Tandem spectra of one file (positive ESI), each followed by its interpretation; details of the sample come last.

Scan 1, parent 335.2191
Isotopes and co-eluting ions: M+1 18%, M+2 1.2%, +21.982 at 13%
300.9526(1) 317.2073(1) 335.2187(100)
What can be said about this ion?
Ion formula probably C18H32NaO4+. This scan alone may not settle the call. Elutes at 7.1 min. Energy setting: 40.

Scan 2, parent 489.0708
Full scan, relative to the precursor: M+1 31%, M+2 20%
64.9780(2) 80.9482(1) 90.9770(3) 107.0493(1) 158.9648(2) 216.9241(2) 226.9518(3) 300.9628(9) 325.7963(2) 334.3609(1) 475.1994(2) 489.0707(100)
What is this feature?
Reads as inorganic or metal-containing ion. Estimated probability 0.80. Elutes at 7.1 min. Energy setting: 40.

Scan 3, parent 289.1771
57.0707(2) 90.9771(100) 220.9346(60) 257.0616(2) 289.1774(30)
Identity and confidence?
Ion formula probably C16H26NaO3+. This ion alone may not settle the call. Much of the strong signal is not assigned to this ion. The spectrum may be mixed. Elutes at 7.1 min. Energy setting: 40.

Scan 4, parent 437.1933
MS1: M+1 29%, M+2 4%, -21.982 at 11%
300.9686(1) 303.1200(2)(C15H20NaO5+) 437.1927(100)(C24H30NaO6+ precursor)
What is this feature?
Ion formula probably C24H30NaO6+. This scan alone may not settle the call. Estimated probability 0.83. Elutes at 7.1 min. Energy setting: 40.
Chance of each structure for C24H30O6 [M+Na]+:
- 6% CCc1ccc(C2OC3COC(c4ccc(CC)cc4)OC3C(C(O)CO)O2)cc1
- 3% Eplerenone, COC(=O)C1CC2=CC(=O)CCC2(C)C23OC2CC2(C)C(CCC24CCC(=O)O4)C13
- 3% Dimethyldibenzylidene sorbitol, Cc1ccc(C2OC3COC(c4ccc(C)c(C)c4)OC3C(C(O)CO)O2)cc1C
- 88% none of these

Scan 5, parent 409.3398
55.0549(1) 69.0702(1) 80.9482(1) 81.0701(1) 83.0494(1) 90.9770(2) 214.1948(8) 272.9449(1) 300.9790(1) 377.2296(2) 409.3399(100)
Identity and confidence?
The ion is C22H46N2NaO3+. This ion alone may not settle the call. The spectrum may be mixed. Elutes at 7.1 min. Energy setting: 40.

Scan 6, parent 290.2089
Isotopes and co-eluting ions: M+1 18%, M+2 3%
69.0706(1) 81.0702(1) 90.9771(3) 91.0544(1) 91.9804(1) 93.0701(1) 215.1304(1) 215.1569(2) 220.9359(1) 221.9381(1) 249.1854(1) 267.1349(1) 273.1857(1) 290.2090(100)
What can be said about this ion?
Small ions: 93.0701 C7H9+, 81.0702 C6H9+, 69.0706 C5H9+. No confident formula. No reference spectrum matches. Elutes at 7.1 min. Energy setting: 40.

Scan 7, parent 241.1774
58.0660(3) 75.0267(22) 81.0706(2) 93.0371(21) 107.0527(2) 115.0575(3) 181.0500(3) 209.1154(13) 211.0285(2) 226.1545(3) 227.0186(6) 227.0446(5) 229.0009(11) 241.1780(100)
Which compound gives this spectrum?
No confident formula. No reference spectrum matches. The spectrum may be mixed. Elutes at 7.1 min. Energy setting: 40.

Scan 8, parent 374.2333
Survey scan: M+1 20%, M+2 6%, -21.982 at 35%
70.0656(1)(C4H8N+) 73.0473(1) 90.9771(1) 160.9880(16)(C3H6NaO4S+) 178.9983(1) 214.2543(1)(C14H32N+) 214.8814(5) 300.9603(1) 338.2906(1) 358.3123(1) 374.2339(100)(C17H37NNaO4S+ precursor)
What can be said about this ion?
[M+Na]+ of C17H37NO4S; probably dodecyl-(2-hydroxy-3-sulfopropyl)-dimethylazanium, CCCCCCCCCCCC[N+](C)(C)CC(O)CS(=O)(=O)[O-] or a near isomer. Estimated probability 0.72. Elutes at 7.1 min. Energy setting: 40.
Chance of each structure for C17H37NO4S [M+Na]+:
- 72% dodecyl-(2-hydroxy-3-sulfopropyl)-dimethylazanium, CCCCCCCCCCCC[N+](C)(C)CC(O)CS(=O)(=O)[O-]
- 28% none of these

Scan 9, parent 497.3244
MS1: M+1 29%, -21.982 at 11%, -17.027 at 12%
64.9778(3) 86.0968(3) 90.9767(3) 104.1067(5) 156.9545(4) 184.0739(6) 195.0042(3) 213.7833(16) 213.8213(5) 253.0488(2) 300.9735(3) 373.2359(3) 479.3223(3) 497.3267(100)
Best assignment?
Small ions: 104.1067 C5H14NO+, 86.0968 C5H12N+. No confident formula. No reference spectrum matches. Elutes at 7.1 min. Energy setting: 40.

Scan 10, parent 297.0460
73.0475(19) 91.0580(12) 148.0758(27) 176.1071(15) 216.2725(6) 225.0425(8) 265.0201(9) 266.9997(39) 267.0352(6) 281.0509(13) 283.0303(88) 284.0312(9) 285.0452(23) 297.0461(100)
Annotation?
Candidate ion formulas, none certain: C12H14N2O3PS+, score 0.53; C13H14ClN2O2S+, score 0.28. The first would be C12H13N2O3PS as [M+H]+. If C12H14N2O3PS+: fragments: 283.0303 C11H12N2O3PS+, 266.9997 C10H8N2O3PS+, 225.0425 C9H10N2O3P+. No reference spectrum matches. The spectrum may be mixed. Elutes at 7.1 min. Energy setting: 40.

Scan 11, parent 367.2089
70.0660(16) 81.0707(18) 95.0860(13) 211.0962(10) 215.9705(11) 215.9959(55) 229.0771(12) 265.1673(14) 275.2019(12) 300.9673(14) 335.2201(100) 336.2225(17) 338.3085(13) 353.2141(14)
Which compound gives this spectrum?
Small ions: 95.0860 C7H11+, 81.0707 C6H9+, 70.0660 C4H8N+. No confident formula. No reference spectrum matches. The spectrum may be mixed. Elutes at 7.1 min. Energy setting: 40.

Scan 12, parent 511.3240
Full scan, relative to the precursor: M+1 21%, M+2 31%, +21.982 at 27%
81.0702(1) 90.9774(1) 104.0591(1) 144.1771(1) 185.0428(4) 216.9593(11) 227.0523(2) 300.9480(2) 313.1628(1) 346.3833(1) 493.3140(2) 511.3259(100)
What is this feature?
Losses from the precursor: H2O to 493.3140. Small ions: 81.0702 C6H9+. No confident formula. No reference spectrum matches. Elutes at 7.1 min. Energy setting: 40.

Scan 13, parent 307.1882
55.0549(6)(C4H7+) 67.0548(6)(C5H7+) 69.0707(11)(C5H9+) 70.0405(7) 81.0704(11)(C6H9+) 83.0861(4)(C6H11+) 90.9770(7) 95.0857(8)(C7H11+) 98.0606(9) 111.0806(7)(C7H11O+) 206.1150(13) 215.9320(8) 289.1798(4) 307.1876(100)(C16H28NaO4+ precursor)
Best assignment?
Ion formula probably C16H28NaO4+. Estimated probability 0.77. The spectrum may be mixed. Elutes at 7.1 min. Energy setting: 40.

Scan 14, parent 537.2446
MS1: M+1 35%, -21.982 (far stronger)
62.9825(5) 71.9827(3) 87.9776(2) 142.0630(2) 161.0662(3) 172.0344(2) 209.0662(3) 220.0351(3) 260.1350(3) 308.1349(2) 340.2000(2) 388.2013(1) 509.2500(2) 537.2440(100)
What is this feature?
Losses from the precursor: CO to 509.2500. No confident formula. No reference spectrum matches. Elutes at 7.1 min. Energy setting: 40.

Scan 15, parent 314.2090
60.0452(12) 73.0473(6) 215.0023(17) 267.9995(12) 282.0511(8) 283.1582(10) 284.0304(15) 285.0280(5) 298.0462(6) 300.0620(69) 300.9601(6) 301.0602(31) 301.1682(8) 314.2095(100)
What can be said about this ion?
Small ions: 60.0452 C2H6NO+. No confident formula. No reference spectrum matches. The spectrum may be mixed. Elutes at 7.1 min. Energy setting: 40.

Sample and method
Species: Triticum aestivum
Instrument: Thermo Q Exactive HF-X Orbitrap
Sample metadata: strain: Zhoumai 22; material: grain; method: positive polarity, C18; extract: 80% methanol; sample source: wheat grains; cultivar: ZM22
Project: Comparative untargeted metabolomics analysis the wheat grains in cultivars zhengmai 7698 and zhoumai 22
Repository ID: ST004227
